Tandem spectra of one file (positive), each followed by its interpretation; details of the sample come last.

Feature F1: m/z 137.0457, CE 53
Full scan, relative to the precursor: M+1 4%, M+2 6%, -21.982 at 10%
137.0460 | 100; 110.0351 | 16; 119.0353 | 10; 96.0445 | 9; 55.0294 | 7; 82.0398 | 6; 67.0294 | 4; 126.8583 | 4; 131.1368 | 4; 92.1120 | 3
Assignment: Likely Hypoxanthine, Oc1ncnc2nc[nH]c12 (C5H4N4O, [M+H]+). Likely class: Imidazopyrimidines. Confidence 0.72. Retention 1545 s.
Peaks:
- 55.0294 C2H3N2+ (C3H2N2O lost)
- 67.0294 C3H3N2+ (C2H2N2O lost)
- 82.0398 C3H4N3+ (C2HNO lost)
- 110.0351 C4H4N3O+ (HCN lost)
- 119.0353 C5H3N4+ (H2O lost)
- 137.0460 precursor
Ranked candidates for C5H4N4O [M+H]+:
- Hypoxanthine, Oc1ncnc2nc[nH]c12: 0.72
- Allopurinol, Oc1ncnc2n[nH]cc12: 0.05
- none of these: 0.23

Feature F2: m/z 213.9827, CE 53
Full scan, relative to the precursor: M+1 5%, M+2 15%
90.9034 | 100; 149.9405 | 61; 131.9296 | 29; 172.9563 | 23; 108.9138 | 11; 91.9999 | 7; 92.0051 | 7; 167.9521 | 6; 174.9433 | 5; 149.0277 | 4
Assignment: Likely inorganic or metal-containing ion. Confidence 0.80. Retention 1546 s.

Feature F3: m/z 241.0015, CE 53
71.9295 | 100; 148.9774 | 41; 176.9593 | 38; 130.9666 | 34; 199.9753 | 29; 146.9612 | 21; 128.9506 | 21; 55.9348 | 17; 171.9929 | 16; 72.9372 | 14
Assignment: Likely inorganic or metal-containing ion. Confidence 0.80. Retention 1546 s.

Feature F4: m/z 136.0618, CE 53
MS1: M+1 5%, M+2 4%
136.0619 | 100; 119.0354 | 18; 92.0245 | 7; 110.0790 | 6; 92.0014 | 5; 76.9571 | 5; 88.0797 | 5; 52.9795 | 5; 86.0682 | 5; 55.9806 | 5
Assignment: The ion is C5H6N5+. Retention 1561 s.

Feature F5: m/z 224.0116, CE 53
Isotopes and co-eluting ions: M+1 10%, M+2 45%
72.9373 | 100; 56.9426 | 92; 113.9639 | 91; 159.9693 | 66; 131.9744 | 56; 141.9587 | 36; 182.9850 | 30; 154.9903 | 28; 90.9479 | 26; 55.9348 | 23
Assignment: Likely inorganic or metal-containing ion. Confidence 0.80. Retention 1562 s.

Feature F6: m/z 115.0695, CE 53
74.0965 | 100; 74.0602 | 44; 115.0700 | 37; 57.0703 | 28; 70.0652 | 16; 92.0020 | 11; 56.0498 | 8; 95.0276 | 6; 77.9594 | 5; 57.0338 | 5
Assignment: The ion is C4H8N3O+. What was isolated is the M+1 isotope of that ion. Retention 1568 s.

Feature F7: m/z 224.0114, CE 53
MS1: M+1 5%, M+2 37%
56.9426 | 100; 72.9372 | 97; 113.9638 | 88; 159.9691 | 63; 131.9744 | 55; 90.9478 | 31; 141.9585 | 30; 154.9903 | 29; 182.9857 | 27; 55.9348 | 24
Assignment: Likely inorganic or metal-containing ion. Confidence 0.80. Retention 1584 s.

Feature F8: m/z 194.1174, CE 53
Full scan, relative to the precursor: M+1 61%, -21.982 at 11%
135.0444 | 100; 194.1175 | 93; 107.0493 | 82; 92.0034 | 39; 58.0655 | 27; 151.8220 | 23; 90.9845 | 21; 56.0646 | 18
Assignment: Neutral losses: C3H9N to 135.0444. Small ions: 107.0493 C7H7O+, 58.0655 C3H8N+. No formula scored well. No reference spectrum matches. Retention 1584 s.

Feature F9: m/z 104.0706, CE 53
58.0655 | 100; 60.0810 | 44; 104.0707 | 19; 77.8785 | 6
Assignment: Ion C4H10NO2+, likely [M+H]+ of C4H9NO2; structure open. Likely class: Carboxylic acids and derivatives. Confidence 0.77. The spectrum may be mixed. Retention 1601 s.
Peaks:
- 58.0655 C3H8N+ (CH2O2 lost)
- 60.0810 C3H10N+ (CO2 lost)
- 104.0707 precursor
Ranked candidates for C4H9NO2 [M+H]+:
- Dimethylglycine, CN(C)CC(=O)O: 0.27
- N-Ethylglycine, CCNCC(=O)O: 0.04
- none of these: 0.69

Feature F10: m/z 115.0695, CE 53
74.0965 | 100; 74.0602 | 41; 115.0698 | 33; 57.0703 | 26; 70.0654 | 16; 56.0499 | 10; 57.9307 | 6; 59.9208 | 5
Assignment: The ion is C4H8N3O+. What was isolated is the M+1 isotope of that ion. Retention 1613 s.

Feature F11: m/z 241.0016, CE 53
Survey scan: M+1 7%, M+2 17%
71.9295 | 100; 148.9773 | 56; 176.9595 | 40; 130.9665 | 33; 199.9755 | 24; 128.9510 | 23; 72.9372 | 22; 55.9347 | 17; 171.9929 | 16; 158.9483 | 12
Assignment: Likely inorganic or metal-containing ion. Confidence 0.80. Retention 1620 s.

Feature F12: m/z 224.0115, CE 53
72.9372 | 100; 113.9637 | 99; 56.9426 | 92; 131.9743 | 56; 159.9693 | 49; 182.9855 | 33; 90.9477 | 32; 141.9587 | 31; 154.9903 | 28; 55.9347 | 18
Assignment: Likely inorganic or metal-containing ion. Confidence 0.80. Retention 1623 s.

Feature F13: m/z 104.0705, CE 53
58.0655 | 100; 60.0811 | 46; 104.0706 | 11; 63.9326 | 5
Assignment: Ion C4H10NO2+, likely [M+H]+ of C4H9NO2; structure open. Likely class: Carboxylic acids and derivatives. Confidence 0.77. The spectrum may be mixed. Retention 1633 s.
Peaks:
- 58.0655 C3H8N+ (CH2O2 lost)
- 60.0811 C3H10N+ (CO2 lost)
- 104.0706 precursor
Ranked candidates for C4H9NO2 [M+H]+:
- Dimethylglycine, CN(C)CC(=O)O: 0.17
- N-Ethylglycine, CCNCC(=O)O: 0.04
- none of these: 0.79

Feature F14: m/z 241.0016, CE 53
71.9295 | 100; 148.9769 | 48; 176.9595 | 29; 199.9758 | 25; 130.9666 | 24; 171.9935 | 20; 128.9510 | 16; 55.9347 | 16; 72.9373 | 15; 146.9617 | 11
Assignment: Likely inorganic or metal-containing ion. Confidence 0.80. Retention 1642 s.

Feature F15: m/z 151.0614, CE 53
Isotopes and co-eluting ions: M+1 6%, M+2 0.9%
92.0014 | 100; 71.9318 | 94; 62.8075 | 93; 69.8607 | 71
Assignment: Tentative composition C6H7N4O+. A better scan would help confirm this. Some main peaks are unassigned, so the spectrum may be mixed. Retention 1658 s.

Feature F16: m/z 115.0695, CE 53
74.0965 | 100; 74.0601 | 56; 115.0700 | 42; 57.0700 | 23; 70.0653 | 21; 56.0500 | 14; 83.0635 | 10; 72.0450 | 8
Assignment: The ion is C4H8N3O+. What was isolated is the M+1 isotope of that ion. Retention 1661 s.

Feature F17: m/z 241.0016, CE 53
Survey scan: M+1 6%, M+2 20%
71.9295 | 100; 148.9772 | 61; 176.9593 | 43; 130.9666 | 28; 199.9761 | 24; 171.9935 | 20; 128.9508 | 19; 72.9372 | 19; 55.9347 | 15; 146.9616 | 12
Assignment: Likely inorganic or metal-containing ion. Confidence 0.80. Retention 1668 s.

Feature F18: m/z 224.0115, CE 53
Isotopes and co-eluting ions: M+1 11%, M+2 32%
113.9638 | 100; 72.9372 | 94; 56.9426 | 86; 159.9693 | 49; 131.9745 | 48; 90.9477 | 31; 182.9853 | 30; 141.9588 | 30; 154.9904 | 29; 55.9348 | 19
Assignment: Likely inorganic or metal-containing ion. Confidence 0.80. Retention 1674 s.

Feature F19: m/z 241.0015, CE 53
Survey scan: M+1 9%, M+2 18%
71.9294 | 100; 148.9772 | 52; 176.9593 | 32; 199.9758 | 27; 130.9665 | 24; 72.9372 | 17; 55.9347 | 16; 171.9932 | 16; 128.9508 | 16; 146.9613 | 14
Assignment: Likely inorganic or metal-containing ion. Confidence 0.80. Retention 1716 s.

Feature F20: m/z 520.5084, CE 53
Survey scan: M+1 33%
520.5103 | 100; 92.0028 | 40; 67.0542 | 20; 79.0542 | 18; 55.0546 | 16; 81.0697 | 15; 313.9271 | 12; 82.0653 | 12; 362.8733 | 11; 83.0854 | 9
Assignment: The ion is C34H66NO2+. A better scan would help confirm this. Confidence 0.96. Retention 1719 s.
Peaks:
- 55.0546 C4H7+
- 67.0542 C5H7+
- 79.0542 C6H7+
- 81.0697 C6H9+
- 82.0653 C5H8N+
- 83.0854 C6H11+
- 520.5103 precursor

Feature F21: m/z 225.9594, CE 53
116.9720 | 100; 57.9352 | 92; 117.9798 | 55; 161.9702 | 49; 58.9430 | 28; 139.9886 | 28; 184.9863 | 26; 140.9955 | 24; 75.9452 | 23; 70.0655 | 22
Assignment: Likely inorganic or metal-containing ion. Confidence 0.80. Retention 1735 s.

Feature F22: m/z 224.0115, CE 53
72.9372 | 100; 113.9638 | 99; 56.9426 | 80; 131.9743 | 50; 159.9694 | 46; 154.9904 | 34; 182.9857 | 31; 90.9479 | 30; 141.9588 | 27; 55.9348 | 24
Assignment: Likely inorganic or metal-containing ion. Confidence 0.80. Retention 1748 s.

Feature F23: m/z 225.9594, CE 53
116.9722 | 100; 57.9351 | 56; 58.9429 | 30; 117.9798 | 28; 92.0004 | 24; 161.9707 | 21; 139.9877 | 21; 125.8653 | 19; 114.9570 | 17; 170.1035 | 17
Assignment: Likely inorganic or metal-containing ion. Confidence 0.80. Retention 1758 s.

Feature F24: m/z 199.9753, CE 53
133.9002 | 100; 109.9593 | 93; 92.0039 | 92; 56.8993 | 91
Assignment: Likely inorganic or metal-containing ion. Confidence 0.65. Retention 1770 s.

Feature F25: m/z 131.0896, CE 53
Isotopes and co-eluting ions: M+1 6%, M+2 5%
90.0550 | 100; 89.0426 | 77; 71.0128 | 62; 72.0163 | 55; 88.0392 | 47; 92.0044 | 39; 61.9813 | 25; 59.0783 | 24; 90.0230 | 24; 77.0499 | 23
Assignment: The ion is C6H12NO2+. What was isolated is the M+1 isotope of that ion. Retention 1786 s.

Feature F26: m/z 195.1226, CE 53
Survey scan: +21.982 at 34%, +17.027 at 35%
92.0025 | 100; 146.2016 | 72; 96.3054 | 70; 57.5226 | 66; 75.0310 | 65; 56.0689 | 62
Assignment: Tentative composition C8H19O5+. Some main peaks are unassigned, so the spectrum may be mixed. Retention 1786 s.

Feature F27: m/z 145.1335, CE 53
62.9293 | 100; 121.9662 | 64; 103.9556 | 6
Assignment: The ion is C7H17N2O+. Another ion of the same compound would help confirm this. Some main peaks are unassigned, so the spectrum may be mixed. The spectrum may be mixed. Retention 1799 s.

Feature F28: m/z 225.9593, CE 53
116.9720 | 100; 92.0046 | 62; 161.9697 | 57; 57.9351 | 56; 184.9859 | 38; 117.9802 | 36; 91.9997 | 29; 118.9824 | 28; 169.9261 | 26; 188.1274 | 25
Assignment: Likely inorganic or metal-containing ion. Confidence 0.65. Retention 1802 s.

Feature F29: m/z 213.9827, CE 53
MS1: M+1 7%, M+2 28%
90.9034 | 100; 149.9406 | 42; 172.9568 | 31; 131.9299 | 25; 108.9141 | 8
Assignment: Likely inorganic or metal-containing ion. Confidence 0.80. Retention 1815 s.

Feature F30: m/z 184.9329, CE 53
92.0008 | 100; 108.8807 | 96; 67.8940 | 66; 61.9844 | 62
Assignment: Likely inorganic or metal-containing ion. Confidence 0.65. Retention 1818 s.

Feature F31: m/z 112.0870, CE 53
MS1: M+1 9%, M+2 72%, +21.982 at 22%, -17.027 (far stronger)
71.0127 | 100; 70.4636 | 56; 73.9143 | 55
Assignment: The ion is C5H10N3+. Another ion of the same compound would help confirm this. Retention 1831 s.

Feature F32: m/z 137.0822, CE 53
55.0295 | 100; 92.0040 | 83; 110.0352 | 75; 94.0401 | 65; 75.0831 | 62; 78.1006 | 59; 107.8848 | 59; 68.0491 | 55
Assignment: Ion C6H9N4+, likely [M+H]+ of C6H8N4; structure open. The spectrum may be mixed. Retention 1831 s.

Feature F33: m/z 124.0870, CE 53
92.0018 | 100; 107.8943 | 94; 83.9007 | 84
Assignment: Tentative composition C6H10N3+. Some main peaks are unassigned, so the spectrum may be mixed. The spectrum may be mixed. Retention 1832 s.

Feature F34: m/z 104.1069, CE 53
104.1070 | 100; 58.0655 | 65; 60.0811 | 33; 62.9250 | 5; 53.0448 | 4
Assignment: Likely Choline, C[N+](C)(C)CCO (C5H14NO, [M]+). Confidence 0.78. The spectrum may be mixed. Retention 1851 s.
Peaks:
- 58.0655 C3H8N+ dimethyliminium
- 60.0811 C3H10N+ protonated trimethylamine
- 104.1070 precursor
Ranked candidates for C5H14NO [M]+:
- Choline, C[N+](C)(C)CCO: 0.78
- none of these: 0.22

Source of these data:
Mass spectrometer: Thermo Q Exactive Orbitrap
Preparation in this study: Duodenal content extracted with acetone/acetonitrile/methanol with amino acid internal standards; HILIC (ZIC-HILIC) LC-MS/MS on Q Exactive Orbitrap, polarity switching, data-dependent MS2; QC-based normalization.
Study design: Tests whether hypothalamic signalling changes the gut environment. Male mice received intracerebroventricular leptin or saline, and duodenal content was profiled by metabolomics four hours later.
Run type: pooled QC
Sample: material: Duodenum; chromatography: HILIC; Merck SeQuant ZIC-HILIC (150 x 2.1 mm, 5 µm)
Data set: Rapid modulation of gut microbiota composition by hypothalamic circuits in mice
